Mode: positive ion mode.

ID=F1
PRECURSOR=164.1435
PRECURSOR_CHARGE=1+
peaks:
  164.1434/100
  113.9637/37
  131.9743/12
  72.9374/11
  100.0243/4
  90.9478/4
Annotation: Likely inorganic or metal-containing ion. (p = 0.80). Retention time: 6.4 min.

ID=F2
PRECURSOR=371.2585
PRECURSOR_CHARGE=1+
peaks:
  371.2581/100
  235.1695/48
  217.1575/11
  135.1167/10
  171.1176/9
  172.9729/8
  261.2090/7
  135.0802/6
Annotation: Ion formula probably C24H35O3+. (p = 0.82). Retention time: 6.2 min.
Peaks: 135.0802 C9H11O+; 135.1167 C10H15+; 171.1176 C13H15+; 235.1695 C15H23O2+; 371.2581 C24H35O3+ precursor

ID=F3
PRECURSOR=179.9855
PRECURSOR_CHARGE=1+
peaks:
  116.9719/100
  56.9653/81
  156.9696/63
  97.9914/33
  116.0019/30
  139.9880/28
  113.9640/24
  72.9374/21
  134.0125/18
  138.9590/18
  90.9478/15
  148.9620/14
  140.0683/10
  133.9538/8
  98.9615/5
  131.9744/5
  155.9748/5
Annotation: Likely inorganic or metal-containing ion. (p = 0.80). Retention time: 6.2 min.

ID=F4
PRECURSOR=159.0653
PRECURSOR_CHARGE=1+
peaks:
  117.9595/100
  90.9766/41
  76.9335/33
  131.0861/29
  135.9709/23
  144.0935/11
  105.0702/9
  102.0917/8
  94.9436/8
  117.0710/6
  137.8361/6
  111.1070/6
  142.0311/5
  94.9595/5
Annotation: Likely inorganic or metal-containing ion. This scan alone may not settle the call. (p = 0.78). Retention time: 6.3 min.

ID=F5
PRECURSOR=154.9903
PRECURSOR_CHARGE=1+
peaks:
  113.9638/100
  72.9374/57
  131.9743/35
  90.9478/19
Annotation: Likely inorganic or metal-containing ion. (p = 0.80). Retention time: 6.3 min.

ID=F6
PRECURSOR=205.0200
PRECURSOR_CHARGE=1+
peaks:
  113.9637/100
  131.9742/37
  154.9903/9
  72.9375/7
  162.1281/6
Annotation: Likely inorganic or metal-containing ion. (p = 0.80). Retention time: 6.6 min.

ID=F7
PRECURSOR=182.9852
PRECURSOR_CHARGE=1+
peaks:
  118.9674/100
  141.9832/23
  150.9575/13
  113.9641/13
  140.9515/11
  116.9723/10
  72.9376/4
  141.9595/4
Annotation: Likely inorganic or metal-containing ion. (p = 0.80). Retention time: 6.1 min.

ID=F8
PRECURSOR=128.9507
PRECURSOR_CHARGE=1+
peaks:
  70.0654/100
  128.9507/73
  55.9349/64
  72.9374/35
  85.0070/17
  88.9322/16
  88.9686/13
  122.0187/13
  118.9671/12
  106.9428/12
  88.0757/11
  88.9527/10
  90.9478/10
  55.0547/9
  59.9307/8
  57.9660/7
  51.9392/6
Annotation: Probably not a sample metabolite as such: iron adduct ion, FeC2H3NO2+. This scan alone may not settle the call. (p = 0.95). Retention time: 6.2 min.

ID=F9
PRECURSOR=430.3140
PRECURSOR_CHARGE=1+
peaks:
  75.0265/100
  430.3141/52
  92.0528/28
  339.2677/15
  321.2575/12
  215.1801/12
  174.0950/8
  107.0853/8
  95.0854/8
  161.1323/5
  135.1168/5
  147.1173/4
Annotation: Likely formula C27H47NO3S ([M+H-2H2O]+, ion C27H44NOS+). (p = 0.80). Retention time: 5.9 min.
Possible structures for C27H47NO3S [M+H-2H2O]+ (probability): CSCCNC(=O)CCC(C)C1CCC2C3C(O)CC4CC(O)CCC4(C)C3CCC12C (24%); CSCCNC(=O)CCC(C)C1CCC2C3CC(O)C4CC(O)CCC4(C)C3CCC12C (in silico) (11%); CSCCNC(=O)CCC(C)C1CCC2C3CCC4CC(O)CCC4(C)C3CC(O)C12C (4%); none of these (61%)
Peaks: 75.0265 C3H7S+; 92.0528 C3H10NS+; 95.0854 C7H11+; 107.0853 C8H11+; 135.1168 C10H15+; 147.1173 C11H15+; 161.1323 C12H17+; 174.0950 C8H16NOS+; 215.1801 C16H23+; 321.2575 C24H33+; 339.2677 C24H35O+ (loss of C3H9NS); 430.3141 C27H44NOS+ precursor

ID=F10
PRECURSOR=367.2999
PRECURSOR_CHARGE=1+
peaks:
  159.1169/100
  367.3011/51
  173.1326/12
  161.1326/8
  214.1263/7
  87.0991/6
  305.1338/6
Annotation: Ion formula C26H39O+; adduct and structure open. This scan alone may not settle the call. (p = 0.96). Retention time: 6.4 min.
Peaks: 159.1169 C12H15+; 161.1326 C12H17+; 173.1326 C13H17+; 367.3011 C26H39O+ precursor

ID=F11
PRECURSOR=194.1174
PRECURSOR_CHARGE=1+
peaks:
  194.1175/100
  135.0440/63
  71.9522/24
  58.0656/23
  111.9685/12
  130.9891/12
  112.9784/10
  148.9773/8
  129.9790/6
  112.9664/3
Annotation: Likely formula C11H16NO2 ([M]+, ion C11H16NO2+). (p = 0.81). Retention time: 6.0 min.
Possible structures for C11H16NO2 [M]+ (probability): (4-carboxyphenyl)methyl-trimethylazanium, C[N+](C)(C)Cc1ccc(C(=O)O)cc1 (48%); (3-carboxyphenyl)methyl-trimethylazanium, C[N+](C)(C)Cc1cccc(C(=O)O)c1 (3%); none of these (49%)
Peaks: 58.0656 C3H8N+; 135.0440 C8H7O2+ (loss of C3H9N); 194.1175 C11H16NO2+ precursor

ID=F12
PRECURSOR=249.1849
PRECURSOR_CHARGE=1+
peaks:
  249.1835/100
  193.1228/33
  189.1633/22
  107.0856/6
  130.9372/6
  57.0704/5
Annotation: Likely formula C16H24O2 ([M+H]+, ion C16H25O2+). (p = 0.86). Retention time: 6.3 min.
Possible structures for C16H24O2 [M+H]+ (probability): 3',5'-Bis(tert-butyl)-4'-hydroxyacetophenone, CC(=O)c1cc(C(C)(C)C)c(O)c(C(C)(C)C)c1 (43%); 3-(4-heptylphenyl)propanoic acid, CCCCCCCc1ccc(CCC(=O)O)cc1 (14%); none of these (43%)
Peaks: 57.0704 C4H9+; 107.0856 C8H11+; 189.1633 C14H21+ (loss of C2H4O2); 193.1228 C12H17O2+ (loss of C4H8); 249.1835 C16H25O2+ precursor

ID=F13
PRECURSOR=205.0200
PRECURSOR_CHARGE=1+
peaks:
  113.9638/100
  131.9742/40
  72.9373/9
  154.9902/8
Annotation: Likely inorganic or metal-containing ion. (p = 0.80). Retention time: 6.2 min.

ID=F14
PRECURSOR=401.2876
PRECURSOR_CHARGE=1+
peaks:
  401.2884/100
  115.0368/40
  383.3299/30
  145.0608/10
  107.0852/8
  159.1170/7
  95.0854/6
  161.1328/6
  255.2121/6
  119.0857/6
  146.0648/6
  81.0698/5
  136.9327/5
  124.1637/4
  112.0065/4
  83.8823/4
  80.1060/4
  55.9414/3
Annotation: Likely formula C20H42O6 ([M+Na]+, ion C20H42NaO6+). This scan alone may not settle the call. (p = 0.80). Retention time: 6.0 min.
Peaks: 81.0698 C6H9+; 95.0854 C7H11+; 107.0852 C8H11+; 115.0368 C3H8NaO3+; 119.0857 C9H11+; 159.1170 C12H15+; 161.1328 C12H17+; 401.2884 C20H42NaO6+ precursor

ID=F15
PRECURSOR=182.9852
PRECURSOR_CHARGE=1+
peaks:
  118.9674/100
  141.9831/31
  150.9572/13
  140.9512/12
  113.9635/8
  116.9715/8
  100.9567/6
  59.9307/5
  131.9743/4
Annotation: Likely inorganic or metal-containing ion. (p = 0.80). Retention time: 6.5 min.

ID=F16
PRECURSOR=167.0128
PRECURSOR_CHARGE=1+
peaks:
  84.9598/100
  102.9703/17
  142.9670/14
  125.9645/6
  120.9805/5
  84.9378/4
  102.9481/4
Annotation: Likely inorganic or metal-containing ion. (p = 0.80). Retention time: 6.4 min.

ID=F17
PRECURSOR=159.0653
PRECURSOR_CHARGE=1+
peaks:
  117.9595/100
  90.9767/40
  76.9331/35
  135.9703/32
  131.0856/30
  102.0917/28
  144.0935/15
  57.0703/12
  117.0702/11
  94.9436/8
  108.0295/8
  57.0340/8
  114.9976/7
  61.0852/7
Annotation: Likely inorganic or metal-containing ion. This scan alone may not settle the call. (p = 0.78). Retention time: 5.9 min.

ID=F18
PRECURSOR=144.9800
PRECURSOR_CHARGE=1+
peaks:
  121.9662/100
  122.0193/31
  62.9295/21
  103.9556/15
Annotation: Likely inorganic or metal-containing ion. (p = 0.80). Retention time: 6.4 min.

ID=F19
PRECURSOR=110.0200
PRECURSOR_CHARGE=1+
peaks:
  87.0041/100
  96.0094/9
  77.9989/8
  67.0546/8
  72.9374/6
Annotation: Probably not a sample metabolite as such: magnesium adduct ion, MgC2H4N3O+. This scan alone may not settle the call. (p = 0.90). Retention time: 6.4 min.

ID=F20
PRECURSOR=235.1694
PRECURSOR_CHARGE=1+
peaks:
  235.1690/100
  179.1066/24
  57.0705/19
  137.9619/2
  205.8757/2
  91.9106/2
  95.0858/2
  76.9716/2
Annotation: Likely 3,5-Ditert-butyl-4-hydroxybenzaldehyde, CC(C)(C)c1cc(C=O)cc(C(C)(C)C)c1O (C15H22O2, [M+H]+). (p = 0.87). Retention time: 6.3 min.
Possible structures for C15H22O2 [M+H]+ (probability): 3,5-Ditert-butyl-4-hydroxybenzaldehyde, CC(C)(C)c1cc(C=O)cc(C(C)(C)C)c1O (87%); 3,5-Di-tert-butylsalicylaldehyde, CC(C)(C)c1cc(C=O)c(O)c(C(C)(C)C)c1 (6%); none of these (7%)
Peaks: 57.0705 C4H9+ (piece *C(C)(C)C); 95.0858 C7H11+; 179.1066 C11H15O2+ (piece *c1cc(C=O)cc(C(C)(C)C)c1O); 235.1690 C15H23O2+ precursor

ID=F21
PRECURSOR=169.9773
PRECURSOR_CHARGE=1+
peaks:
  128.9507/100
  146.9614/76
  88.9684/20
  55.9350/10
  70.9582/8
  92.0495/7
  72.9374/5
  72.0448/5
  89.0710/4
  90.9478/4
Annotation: Likely inorganic or metal-containing ion. (p = 0.80). Retention time: 6.5 min.

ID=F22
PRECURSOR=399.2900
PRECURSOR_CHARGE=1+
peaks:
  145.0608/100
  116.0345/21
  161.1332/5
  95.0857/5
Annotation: Low-mass fragments fit 145.0608 C5H9N2O3+, 116.0345 C4H6NO3+. Retention time: 6.1 min.

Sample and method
Source: Rattus
MS platform: Q Exactive
Preparation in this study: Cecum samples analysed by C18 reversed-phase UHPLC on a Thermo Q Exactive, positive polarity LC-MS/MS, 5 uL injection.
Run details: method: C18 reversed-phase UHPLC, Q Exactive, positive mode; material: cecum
Project: SEED - Rat Cecum
Keywords: SEED, CMI, rat, cecum
MassIVE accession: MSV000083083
